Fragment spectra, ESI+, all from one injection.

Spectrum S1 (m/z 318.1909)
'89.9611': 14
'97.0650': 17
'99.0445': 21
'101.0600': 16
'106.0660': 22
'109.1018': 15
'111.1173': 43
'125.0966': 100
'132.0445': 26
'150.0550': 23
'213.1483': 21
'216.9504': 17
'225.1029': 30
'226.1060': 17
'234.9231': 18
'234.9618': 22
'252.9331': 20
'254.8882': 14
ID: Best ion formula, uncertain: C15H28NO6+. (p = 0.78) The spectrum may be mixed. RT 21.9 min. CE 30.
Peak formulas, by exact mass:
m/z 97.0650 C6H9O+
m/z 99.0445 C5H7O2+
m/z 101.0600 C5H9O2+
m/z 109.1018 C8H13+
m/z 111.1173 C8H15+
m/z 125.0966 C8H13O+
m/z 150.0550 C8H8NO2+
m/z 213.1483 C12H21O3+

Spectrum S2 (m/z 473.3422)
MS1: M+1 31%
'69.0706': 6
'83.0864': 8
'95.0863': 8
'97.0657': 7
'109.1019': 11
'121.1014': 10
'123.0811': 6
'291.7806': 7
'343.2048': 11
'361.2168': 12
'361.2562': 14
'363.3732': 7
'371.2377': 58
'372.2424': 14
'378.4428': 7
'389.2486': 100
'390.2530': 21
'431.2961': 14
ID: Precursor loses C3H6 to 431.2961. Ranked ion formulas (unconfirmed): C33H45O2+ (score 0.50, explains 47%). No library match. RT 22.3 min. CE 30.

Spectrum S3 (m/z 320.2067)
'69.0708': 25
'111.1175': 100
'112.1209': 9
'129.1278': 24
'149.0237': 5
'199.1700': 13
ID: Likely formula C15H26O6 ([M+NH4]+, ion C15H30NO6+). (p = 0.78) The spectrum may be mixed. RT 22.6 min. CE 30.
Peak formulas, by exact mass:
m/z 69.0708 C5H9+
m/z 111.1175 C8H15+
m/z 129.1278 C8H17O+
m/z 149.0237 C8H5O3+
m/z 199.1700 C12H23O2+

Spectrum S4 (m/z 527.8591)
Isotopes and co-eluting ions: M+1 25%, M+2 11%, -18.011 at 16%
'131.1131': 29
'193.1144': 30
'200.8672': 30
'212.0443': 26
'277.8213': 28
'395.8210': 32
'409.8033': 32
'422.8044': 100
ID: Reads as inorganic or metal-containing ion. (p = 0.65). RT 22.0 min. CE 30.

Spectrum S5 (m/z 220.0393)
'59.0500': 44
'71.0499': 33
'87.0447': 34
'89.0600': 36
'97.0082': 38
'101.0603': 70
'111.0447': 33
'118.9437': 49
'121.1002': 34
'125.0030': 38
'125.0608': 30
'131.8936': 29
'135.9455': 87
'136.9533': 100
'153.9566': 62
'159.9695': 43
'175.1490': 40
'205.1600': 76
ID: Likely iron adduct ion: FeC7H16O4+. A better scan would help confirm this. (p = 0.71). RT 22.5 min. CE 30.

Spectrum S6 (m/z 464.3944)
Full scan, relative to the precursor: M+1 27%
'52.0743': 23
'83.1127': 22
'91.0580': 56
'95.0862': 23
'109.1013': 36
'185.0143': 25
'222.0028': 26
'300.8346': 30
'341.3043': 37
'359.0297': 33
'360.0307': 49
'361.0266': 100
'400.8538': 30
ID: No formula scored well. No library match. RT 21.7 min. CE 30.

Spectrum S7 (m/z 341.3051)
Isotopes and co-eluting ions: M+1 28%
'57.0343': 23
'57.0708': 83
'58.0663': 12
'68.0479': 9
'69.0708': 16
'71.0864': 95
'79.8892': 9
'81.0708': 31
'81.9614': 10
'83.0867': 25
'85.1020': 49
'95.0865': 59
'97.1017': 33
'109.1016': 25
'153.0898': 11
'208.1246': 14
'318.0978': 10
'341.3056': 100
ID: Likely the lipid MG 18:0 (C21H42O4, [M+H-H2O]+). (p = 0.89). RT 22.2 min. CE 30.
Peak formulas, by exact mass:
m/z 57.0343 C3H5O+
m/z 57.0708 C4H9+
m/z 69.0708 C5H9+
m/z 71.0864 C5H11+
m/z 81.0708 C6H9+
m/z 83.0867 C6H11+
m/z 85.1020 C6H13+
m/z 95.0865 C7H11+
m/z 97.1017 C7H13+
m/z 109.1016 C8H13+
m/z 341.3056 precursor

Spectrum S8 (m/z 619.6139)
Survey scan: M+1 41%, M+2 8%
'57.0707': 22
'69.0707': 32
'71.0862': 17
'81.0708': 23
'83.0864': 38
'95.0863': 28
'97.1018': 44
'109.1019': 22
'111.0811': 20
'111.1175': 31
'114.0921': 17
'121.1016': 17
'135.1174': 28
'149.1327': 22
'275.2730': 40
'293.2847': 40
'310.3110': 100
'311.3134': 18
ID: Best ion formula, uncertain: C40H79N2O2+. Likely class: Fatty Acyls. (p = 0.80). RT 22.2 min. CE 30.
Peak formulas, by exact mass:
m/z 57.0707 C4H9+
m/z 69.0707 C5H9+
m/z 71.0862 C5H11+
m/z 81.0708 C6H9+
m/z 83.0864 C6H11+
m/z 95.0863 C7H11+
m/z 97.1018 C7H13+
m/z 109.1019 C8H13+
m/z 111.0811 C7H11O+
m/z 111.1175 C8H15+
m/z 114.0921 C6H12NO+
m/z 121.1016 C9H13+
m/z 135.1174 C10H15+
m/z 149.1327 C11H17+
m/z 293.2847 C20H37O+
m/z 310.3110 C20H40NO+

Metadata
Study organism: Reticulitermes speratus
MS platform: Q Exactive
Sample: organism: Reticulitermes speratus; isolate: KF_MT552; tissue: King food
Repository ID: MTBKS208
